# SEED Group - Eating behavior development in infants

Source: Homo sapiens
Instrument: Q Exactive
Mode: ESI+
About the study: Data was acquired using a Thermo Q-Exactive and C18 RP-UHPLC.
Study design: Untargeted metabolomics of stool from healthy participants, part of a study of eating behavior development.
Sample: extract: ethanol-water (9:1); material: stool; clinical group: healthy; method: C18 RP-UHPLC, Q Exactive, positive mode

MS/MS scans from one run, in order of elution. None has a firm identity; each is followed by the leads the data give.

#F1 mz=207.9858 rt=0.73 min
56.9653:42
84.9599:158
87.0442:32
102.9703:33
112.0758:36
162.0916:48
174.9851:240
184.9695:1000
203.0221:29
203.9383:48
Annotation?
Likely inorganic or metal-containing ion.

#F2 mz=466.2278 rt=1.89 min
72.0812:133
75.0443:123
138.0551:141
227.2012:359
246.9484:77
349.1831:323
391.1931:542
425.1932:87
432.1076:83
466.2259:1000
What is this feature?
Ion C19H33N5NaO7+, likely [M+Na]+ of C19H33N5O7; structure open. This ion alone may not settle the call.
Peak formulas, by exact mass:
- 466.2259 C19H33N5NaO7+ (precursor)
- 227.2012 C14H27O2+
- 138.0551 C7H8NO2+
- 75.0443 C3H7O2+
- 72.0812 C4H10N+

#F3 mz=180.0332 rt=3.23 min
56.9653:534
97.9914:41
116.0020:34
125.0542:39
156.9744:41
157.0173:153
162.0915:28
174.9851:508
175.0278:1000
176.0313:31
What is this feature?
Reads as calcium adduct ion (CaC7H10NO2+).

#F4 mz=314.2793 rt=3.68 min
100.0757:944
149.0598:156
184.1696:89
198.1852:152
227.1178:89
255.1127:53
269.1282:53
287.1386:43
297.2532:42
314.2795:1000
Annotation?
Tentative composition C17H36N3O2+.
Peak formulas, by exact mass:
- 314.2795 C17H36N3O2+ (precursor)
- 297.2532 C17H33N2O2+ (loss of NH3)
- 198.1852 C12H24NO+
- 184.1696 C11H22NO+
- 149.0598 C9H9O2+
- 100.0757 C5H10NO+

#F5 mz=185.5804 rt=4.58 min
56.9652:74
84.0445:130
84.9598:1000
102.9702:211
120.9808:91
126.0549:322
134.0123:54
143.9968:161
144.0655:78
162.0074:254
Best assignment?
No annotation.

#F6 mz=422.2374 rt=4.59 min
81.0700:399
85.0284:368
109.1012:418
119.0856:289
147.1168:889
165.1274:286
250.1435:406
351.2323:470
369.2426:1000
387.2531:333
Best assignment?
Ion C19H36NO9+, likely [M+NH4]+ of C19H32O9; structure open.
Peak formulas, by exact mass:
- 165.1274 C11H17O+
- 147.1168 C11H15+
- 119.0856 C9H11+
- 109.1012 C8H13+
- 85.0284 C4H5O2+
- 81.0700 C6H9+

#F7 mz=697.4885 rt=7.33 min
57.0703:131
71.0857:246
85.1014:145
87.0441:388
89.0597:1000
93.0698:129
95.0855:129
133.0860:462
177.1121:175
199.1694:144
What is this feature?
Tentative formulas, best first: C39H69O10+, score 0.83. If right, neutral C39H68O10, [M+H]+. If C39H69O10+: main product ions: 199.1694 C12H23O2+, 95.0855 C7H11+, 93.0698 C7H9+, 87.0441 C4H7O2+, 85.1014 C6H13+, 71.0857 C5H11+, 57.0703 C4H9+.

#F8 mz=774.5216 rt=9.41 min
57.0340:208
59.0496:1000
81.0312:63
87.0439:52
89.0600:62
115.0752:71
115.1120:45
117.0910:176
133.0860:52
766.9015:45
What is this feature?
Fragments with one fitting formula: 117.0910 C6H13O2+, 115.0752 C6H11O2+, 89.0600 C4H9O2+, 87.0439 C4H7O2+, 59.0496 C3H7O+, 57.0340 C3H5O+.
